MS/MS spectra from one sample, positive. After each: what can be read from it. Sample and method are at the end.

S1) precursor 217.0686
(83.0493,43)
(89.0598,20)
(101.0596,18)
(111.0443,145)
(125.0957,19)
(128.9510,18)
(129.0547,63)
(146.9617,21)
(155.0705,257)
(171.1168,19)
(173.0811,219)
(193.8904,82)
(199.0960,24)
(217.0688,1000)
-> Likely formula C7H14O6 ([M+Na]+, ion C7H14NaO6+). Retention time: 0.8 min.

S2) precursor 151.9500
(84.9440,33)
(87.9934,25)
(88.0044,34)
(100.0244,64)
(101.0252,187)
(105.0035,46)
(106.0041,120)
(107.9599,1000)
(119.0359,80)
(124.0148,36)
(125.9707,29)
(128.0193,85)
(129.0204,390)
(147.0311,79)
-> Reads as inorganic or metal-containing ion. This scan alone may not settle the call. Retention time: 0.6 min.

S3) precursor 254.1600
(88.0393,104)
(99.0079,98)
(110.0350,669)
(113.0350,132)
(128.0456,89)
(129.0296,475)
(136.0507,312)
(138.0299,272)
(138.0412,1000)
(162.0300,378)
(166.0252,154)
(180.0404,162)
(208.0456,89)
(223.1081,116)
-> Low-mass fragments fit 138.0299 C5H4N3O2+, 113.0350 C4H5N2O2+, 110.0350 C4H4N3O+. Formula: undetermined. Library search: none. Retention time: 0.9 min.

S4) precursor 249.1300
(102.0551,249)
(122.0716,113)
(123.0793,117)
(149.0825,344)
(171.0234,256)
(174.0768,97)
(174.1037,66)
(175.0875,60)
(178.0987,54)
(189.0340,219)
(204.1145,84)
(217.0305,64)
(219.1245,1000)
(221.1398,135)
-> Formula: undetermined. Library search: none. Retention time: 0.9 min.

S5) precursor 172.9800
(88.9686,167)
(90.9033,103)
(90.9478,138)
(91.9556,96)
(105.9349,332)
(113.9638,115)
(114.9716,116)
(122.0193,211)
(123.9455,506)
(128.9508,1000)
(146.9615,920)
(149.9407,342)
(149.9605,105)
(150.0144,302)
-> Reads as inorganic or metal-containing ion. Retention time: 0.8 min.

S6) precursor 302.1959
(81.0702,69) (C6H9+)
(84.0810,43) (C5H10N+)
(102.0915,1000) (C5H12NO+)
(123.1169,285) (C9H15+)
(128.1073,28)
(240.1238,27)
(302.1969,677) (precursor)
-> [M+H]+ of C15H27NO5; a weak lead is CC1(C)CC(OC(=O)CCC(=O)O)CC(C)(C)N1CCO or something close to it. Retention time: 0.7 min.
Ranked candidates for C15H27NO5 [M+H]+: CC1(C)CC(OC(=O)CCC(=O)O)CC(C)(C)N1CCO, p=38% | CC1(C)CC(O)CC(C)(C)N1CCOC(=O)CCC(=O)O, p=5% | CCON1C(C)(C)CC(OC(=O)CCC(=O)O)CC1(C)C, p=4% | CC(O)N1C(C)(C)CC(OC(=O)CCC(=O)O)CC1(C)C, p=3% | not listed, p=50%

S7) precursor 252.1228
(81.0449,29)
(83.0494,23) (C5H7O+)
(111.0442,89) (C6H7O2+)
(122.0713,47)
(123.0750,30)
(124.0757,178) (C7H10NO+)
(125.0907,28)
(136.0619,17)
(162.0779,23)
(178.0861,15) (C10H12NO2+ (C3H6O2 lost))
(192.1021,16) (C11H14NO2+ (C2H4O2 lost))
(224.1590,145)
(234.1127,76) (C13H16NO3+ (H2O lost))
(252.1234,1000) (precursor)
-> Likely formula C13H17NO4 ([M+H]+, ion C13H18NO4+). Retention time: 0.7 min.

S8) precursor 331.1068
(81.0450,103) (C4H5N2+)
(122.0714,1000) (C6H8N3+)
(123.0793,62)
(139.0980,104) (C6H11N4+)
(150.0663,55) (C7H8N3O+)
(167.0925,27)
(221.1402,87) (C11H17N4O+)
(249.1349,302) (C12H17N4O2+ (H2O3S lost))
(303.1116,30)
(331.1070,888) (precursor)
-> Tentative composition C12H19N4O5S+. Retention time: 0.9 min.
Ranked candidates for C12H18N4O5S [M+H]+: CC(=C(CCO)S(=O)(=O)O)N(C=O)Cc1cnc(C)nc1N, p=13% | not listed, p=87%

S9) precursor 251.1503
(81.0450,128) (C4H5N2+)
(102.0914,45) (C5H12NO+)
(122.0714,246) (C6H8N3+)
(123.0792,127) (C6H9N3+•)
(124.0871,152) (C6H10N3+)
(178.1340,16)
(186.9586,36)
(204.9692,45)
(205.1445,14)
(206.1292,35) (C11H16N3O+ (CH3NO lost))
(209.9745,15)
(223.1558,473) (C11H19N4O+ (CO lost))
(233.0932,14)
(251.1507,1000) (precursor)
-> Likely formula C12H18N4O2 ([M+H]+, ion C12H19N4O2+). Likely class: Diazines. Retention time: 0.7 min.
Ranked candidates for C12H18N4O2 [M+H]+: CC(=CCCO)N(C=O)Cc1cnc(C)nc1N, p=20% | CCC(=O)C(C)N(C=O)Cc1cnc(C)nc1N (in silico), p=6% | not listed, p=74%

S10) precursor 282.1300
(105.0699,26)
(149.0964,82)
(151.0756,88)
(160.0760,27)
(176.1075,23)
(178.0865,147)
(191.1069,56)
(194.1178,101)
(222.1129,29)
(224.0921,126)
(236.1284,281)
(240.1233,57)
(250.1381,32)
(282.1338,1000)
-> Low-mass fragments fit 105.0699 C8H9+. Formula: undetermined. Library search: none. Retention time: 0.7 min.

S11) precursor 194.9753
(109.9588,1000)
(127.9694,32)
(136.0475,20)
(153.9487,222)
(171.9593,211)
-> Reads as inorganic or metal-containing ion. Retention time: 0.6 min.

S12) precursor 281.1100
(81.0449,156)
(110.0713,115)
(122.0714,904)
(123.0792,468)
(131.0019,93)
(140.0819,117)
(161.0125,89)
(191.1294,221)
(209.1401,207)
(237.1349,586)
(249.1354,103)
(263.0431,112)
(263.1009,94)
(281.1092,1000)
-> Low-mass fragments fit 81.0449 C4H5N2+. Formula: undetermined. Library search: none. Retention time: 0.9 min.

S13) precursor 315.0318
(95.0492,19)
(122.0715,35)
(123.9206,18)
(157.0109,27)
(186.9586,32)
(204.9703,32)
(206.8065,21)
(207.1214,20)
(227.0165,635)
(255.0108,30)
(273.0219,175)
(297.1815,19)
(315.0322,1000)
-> Precursor loses C2H2O to 273.0219. Candidate ion formulas, none certain: C11H12ClN4O3S+ (score 0.17, explains 74%). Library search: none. Retention time: 0.7 min.

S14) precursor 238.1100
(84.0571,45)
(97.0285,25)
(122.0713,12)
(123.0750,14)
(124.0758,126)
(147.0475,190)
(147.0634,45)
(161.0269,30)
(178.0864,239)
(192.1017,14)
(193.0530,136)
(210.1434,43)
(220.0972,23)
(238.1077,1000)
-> Likely formula C12H15NO4 ([M+H]+, ion C12H16NO4+). Retention time: 0.9 min.

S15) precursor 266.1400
(83.0494,27) (C5H7O+)
(111.0442,146) (C6H7O2+)
(122.0716,32)
(124.0758,151) (C7H10NO+)
(163.0981,87)
(167.0929,72)
(168.0967,89)
(178.0868,32) (C10H12NO2+ (C4H8O2 lost))
(198.1123,51) (C10H16NO3+ (C4H4O lost))
(203.1012,22)
(234.1137,21) (C13H16NO3+ (CH4O lost))
(248.0917,31)
(248.1282,49) (C14H18NO3+ (H2O lost))
(266.1382,1000) (precursor)
-> Tentative composition C14H20NO4+. The call may need more than this one scan. Retention time: 0.7 min.

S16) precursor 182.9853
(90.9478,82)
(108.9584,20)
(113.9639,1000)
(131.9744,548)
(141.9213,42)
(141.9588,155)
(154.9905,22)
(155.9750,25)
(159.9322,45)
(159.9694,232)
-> Reads as inorganic or metal-containing ion. Retention time: 0.5 min.

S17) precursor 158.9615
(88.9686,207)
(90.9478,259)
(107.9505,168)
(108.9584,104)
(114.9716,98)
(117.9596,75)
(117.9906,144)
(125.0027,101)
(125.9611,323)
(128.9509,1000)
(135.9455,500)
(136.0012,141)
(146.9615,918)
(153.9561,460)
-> Reads as inorganic or metal-containing ion. Retention time: 0.5 min.

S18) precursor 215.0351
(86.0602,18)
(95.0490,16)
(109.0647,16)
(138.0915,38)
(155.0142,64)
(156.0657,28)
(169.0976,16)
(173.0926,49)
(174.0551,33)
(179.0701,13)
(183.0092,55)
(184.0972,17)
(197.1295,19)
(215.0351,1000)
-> Likely formula C7H12O4S ([M+Na]+, ion C7H12NaO4S+). Retention time: 1.0 min.

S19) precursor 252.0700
(121.0511,13)
(136.0619,373) (C5H6N5+)
(148.0620,46) (C6H6N5+)
(162.0777,605) (C7H8N5+ (C2H2O4 lost))
(188.0569,181) (C8H6N5O+ (CH2O2 + H2O lost))
(192.0518,312) (C7H6N5O2+ (C2H4O2 lost))
(206.0674,189) (C8H8N5O2+ (CH2O2 lost))
(216.0520,16)
(234.0623,193) (C9H8N5O3+ (H2O lost))
(234.1111,21)
(252.0726,1000) (precursor)
-> Likely formula C9H9N5O4 ([M+H]+, ion C9H10N5O4+). Retention time: 0.9 min.
Ranked candidates for C9H9N5O4 [M+H]+: 2-(9H-purin-6-ylamino)butanedioic acid, O=C(O)CC(Nc1ncnc2[nH]cnc12)C(=O)O, p=18% | not listed, p=82%

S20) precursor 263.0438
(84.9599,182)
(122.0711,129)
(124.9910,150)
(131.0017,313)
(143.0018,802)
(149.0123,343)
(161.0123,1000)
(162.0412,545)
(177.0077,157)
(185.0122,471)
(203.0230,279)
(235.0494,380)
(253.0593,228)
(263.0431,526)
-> Reads as metal adduct ion. Retention time: 0.9 min.

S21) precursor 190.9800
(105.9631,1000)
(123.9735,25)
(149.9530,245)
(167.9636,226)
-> Reads as inorganic or metal-containing ion. Retention time: 0.6 min.

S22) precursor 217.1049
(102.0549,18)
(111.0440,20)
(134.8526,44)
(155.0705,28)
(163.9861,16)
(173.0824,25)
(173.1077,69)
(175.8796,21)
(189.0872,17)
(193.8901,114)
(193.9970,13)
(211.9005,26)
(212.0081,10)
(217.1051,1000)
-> Formula: undetermined. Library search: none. Retention time: 0.7 min.

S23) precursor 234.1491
(88.0758,352) (C4H10NO+)
(101.0600,35) (C5H9O2+)
(106.0864,242) (C4H12NO2+)
(111.0442,58) (C6H7O2+)
(155.0710,22)
(173.0810,101)
(174.1280,72) (C12H16N+ (C2H4O2 lost))
(186.9586,43)
(198.1129,46)
(202.1229,56) (C13H16NO+ (CH4O lost))
(204.9690,67)
(210.9517,27)
(216.1234,198)
(234.1497,1000) (precursor)
-> Tentative composition C14H20NO2+. Retention time: 0.7 min.

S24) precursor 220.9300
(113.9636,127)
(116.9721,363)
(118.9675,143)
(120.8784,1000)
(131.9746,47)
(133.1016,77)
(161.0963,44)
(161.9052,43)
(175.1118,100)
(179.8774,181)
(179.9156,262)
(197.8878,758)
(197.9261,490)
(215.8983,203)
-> Reads as inorganic or metal-containing ion. Retention time: 0.6 min.

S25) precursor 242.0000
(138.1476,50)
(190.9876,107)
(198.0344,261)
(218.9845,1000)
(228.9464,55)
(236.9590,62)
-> Reads as inorganic or metal-containing ion. Retention time: 0.6 min.

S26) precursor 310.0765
(89.0235,1000) (C3H5O3+)
(99.0079,57) (C4H3O3+)
(122.0715,71)
(135.0289,166) (C4H7O5+)
(159.0287,87) (C6H7O5+)
(187.0240,167) (C7H7O6+)
(205.0345,109) (C7H9O7+)
(215.0185,51) (C8H7O7+ (C2H9NO3 lost))
(233.0298,85) (C8H9O8+ (C2H7NO2 lost))
-> Tentative composition C10H16NO10+. Retention time: 0.7 min.
Ranked candidates for C10H12O10 [M+NH4]+: CC(=O)OC(CC(=O)OC(CC(=O)O)C(=O)O)C(=O)O (in silico), p=6% | CC(=O)OC(CC(=O)O)C(=O)OC(CC(=O)O)C(=O)O (in silico), p=5% | CC(=O)OC(CC(=O)O)C(=O)OC(=O)C(O)CC(=O)O, p=4% | not listed, p=85%

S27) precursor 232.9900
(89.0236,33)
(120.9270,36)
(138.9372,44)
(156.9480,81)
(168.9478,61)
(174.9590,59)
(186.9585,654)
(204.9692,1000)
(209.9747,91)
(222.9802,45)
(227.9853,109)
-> Reads as inorganic or metal-containing ion. Retention time: 0.7 min.

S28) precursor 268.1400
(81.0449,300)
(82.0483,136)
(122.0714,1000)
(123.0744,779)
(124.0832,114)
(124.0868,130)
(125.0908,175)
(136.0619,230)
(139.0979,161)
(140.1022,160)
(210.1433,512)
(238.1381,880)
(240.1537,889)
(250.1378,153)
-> Precursor loses C5H7NO3 to 139.0979. Low-mass fragments fit 139.0979 C6H11N4+, 136.0619 C5H6N5+, 124.0868 C6H10N3+, 122.0714 C6H8N3+, 81.0449 C4H5N2+. Possible markers: 136.0619 (protonated adenine). Formula: undetermined. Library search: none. Retention time: 0.9 min.

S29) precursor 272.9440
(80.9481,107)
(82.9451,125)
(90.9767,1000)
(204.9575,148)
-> Reads as inorganic or metal-containing ion. Retention time: 0.6 min.

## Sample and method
Organism or sample type: Pseudo-nitzschia delicatissima
MS platform: Q-Exactive
Preparation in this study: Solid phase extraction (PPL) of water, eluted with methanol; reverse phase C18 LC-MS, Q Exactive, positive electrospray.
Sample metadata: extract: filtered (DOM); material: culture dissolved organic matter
Title: Pseudonitzschia Metabolomes
